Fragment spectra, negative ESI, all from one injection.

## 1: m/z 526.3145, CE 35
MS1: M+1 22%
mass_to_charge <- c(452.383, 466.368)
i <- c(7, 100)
Best ion formula, uncertain: C24H49NO9P-. Some main peaks are unassigned, so the spectrum may be mixed. Retention time: 84.1 min.

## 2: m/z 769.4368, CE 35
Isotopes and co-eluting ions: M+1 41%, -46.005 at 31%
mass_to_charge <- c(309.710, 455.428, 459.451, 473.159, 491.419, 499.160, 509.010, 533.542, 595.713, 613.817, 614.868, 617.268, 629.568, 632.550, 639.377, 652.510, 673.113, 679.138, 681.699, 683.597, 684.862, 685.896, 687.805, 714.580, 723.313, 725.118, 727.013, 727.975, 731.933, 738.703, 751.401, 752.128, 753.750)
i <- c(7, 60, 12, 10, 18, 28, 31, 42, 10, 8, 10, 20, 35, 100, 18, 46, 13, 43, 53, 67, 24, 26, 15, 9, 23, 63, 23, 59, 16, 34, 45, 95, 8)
Best ion formula, uncertain: C40H65O14-. Some main peaks are unassigned, so the spectrum may be mixed. Retention time: 86.0 min.

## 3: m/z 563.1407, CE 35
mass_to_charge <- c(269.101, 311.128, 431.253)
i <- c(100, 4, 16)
Ranked ion formulas (unconfirmed): C34H22F3N2OS-, score 0.30. The spectrum may be mixed. Retention time: 86.5 min.

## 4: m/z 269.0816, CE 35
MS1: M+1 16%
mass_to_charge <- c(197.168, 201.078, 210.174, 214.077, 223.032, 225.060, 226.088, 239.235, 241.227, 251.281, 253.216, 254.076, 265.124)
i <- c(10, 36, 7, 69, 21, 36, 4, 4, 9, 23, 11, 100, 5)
Best ion formula, uncertain: C16H13O4-. Some main peaks are unassigned, so the spectrum may be mixed. Retention time: 86.7 min.

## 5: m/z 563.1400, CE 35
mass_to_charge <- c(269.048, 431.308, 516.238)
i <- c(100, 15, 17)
Best ion formula, uncertain: C26H27O14-. The spectrum may be mixed. Retention time: 87.0 min.

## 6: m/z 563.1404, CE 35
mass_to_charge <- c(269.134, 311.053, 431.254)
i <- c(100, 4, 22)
Ranked ion formulas (unconfirmed): C34H22F3N2OS-, score 0.15. The spectrum may be mixed. Retention time: 87.9 min.

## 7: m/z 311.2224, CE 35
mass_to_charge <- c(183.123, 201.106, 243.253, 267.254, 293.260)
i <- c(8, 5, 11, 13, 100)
Best ion formula, uncertain: C18H31O4-. Some main peaks are unassigned, so the spectrum may be mixed. Retention time: 88.2 min.

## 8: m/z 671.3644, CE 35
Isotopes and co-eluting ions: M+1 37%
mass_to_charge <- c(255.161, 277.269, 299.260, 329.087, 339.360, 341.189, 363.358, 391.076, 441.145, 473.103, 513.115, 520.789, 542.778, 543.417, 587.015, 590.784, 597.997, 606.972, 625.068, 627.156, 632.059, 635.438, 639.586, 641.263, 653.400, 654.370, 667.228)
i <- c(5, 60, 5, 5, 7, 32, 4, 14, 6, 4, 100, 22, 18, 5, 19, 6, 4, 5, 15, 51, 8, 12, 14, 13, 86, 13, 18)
Best ion formula, uncertain: C34H55O13-. Some main peaks are unassigned, so the spectrum may be mixed. Retention time: 89.4 min.

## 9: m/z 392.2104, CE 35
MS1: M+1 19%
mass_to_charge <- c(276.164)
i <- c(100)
Ranked ion formulas (unconfirmed): C20H31N3O3P-, score 0.19. Retention time: 89.9 min.

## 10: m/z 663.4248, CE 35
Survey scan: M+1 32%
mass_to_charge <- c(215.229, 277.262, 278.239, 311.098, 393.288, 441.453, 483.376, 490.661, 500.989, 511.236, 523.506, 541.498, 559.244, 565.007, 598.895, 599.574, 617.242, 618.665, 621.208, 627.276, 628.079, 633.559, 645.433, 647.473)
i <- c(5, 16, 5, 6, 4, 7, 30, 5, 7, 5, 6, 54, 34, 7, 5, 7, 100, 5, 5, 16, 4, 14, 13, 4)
Best ion formula, uncertain: C34H64O10P-. Some main peaks are unassigned, so the spectrum may be mixed. Retention time: 91.3 min.

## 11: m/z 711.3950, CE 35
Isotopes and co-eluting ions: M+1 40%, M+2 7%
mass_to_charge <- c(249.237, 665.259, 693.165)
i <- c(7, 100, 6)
Best ion formula, uncertain: C37H59O13-. A better scan would help confirm this. Some main peaks are unassigned, so the spectrum may be mixed. Retention time: 91.6 min.

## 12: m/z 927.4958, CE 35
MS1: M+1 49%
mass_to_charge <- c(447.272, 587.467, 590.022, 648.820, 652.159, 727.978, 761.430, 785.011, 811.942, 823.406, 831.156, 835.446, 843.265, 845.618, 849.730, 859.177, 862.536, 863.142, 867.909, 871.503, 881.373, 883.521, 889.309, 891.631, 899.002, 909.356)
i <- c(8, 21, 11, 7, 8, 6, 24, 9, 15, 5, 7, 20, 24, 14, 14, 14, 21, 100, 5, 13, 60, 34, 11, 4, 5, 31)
Best ion formula, uncertain: C47H75O18-. Some main peaks are unassigned, so the spectrum may be mixed. Retention time: 92.0 min.

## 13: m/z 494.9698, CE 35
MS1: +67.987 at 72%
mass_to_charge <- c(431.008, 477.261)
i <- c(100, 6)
Ranked ion formulas (unconfirmed): C19H11O12S2-, score 0.26. Retention time: 92.6 min.

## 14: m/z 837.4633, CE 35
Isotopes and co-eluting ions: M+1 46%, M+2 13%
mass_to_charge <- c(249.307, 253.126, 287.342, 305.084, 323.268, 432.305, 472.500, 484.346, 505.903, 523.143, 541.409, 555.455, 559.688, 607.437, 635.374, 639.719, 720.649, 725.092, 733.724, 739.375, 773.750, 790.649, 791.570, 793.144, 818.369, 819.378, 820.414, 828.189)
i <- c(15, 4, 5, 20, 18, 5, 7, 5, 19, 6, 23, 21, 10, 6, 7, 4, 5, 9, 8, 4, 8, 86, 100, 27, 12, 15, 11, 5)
Best ion formula, uncertain: C44H69O15-. Some main peaks are unassigned, so the spectrum may be mixed. Retention time: 93.1 min.

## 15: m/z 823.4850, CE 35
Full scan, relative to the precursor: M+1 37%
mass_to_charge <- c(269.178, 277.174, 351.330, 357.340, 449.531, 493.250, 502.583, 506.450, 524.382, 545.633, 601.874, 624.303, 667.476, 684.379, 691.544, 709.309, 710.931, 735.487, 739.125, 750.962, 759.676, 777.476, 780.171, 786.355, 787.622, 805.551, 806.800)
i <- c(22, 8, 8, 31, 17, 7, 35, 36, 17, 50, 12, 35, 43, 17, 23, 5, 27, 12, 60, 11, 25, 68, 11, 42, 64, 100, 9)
Best ion formula, uncertain: C44H71O14-. Some main peaks are unassigned, so the spectrum may be mixed. Retention time: 94.2 min.

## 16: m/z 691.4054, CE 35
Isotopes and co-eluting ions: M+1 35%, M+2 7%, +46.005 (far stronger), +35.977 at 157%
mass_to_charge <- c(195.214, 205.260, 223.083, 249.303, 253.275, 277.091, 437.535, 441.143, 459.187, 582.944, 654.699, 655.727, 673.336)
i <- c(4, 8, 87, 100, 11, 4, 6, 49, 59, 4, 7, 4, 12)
Best ion formula, uncertain: C38H59O11-. Retention time: 95.2 min.

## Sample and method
Listed for the study as a whole: Petroselinum crispum, blank sample
MS platform: LTQ-FT (Thermo Fisher Scientific)
Run details: organism: Petroselinum crispum; treatment: cultivation shelf grown, 34S labeled; cultivar: Paramount; tissue: shoot
Title: LC-MS analysis of parsley
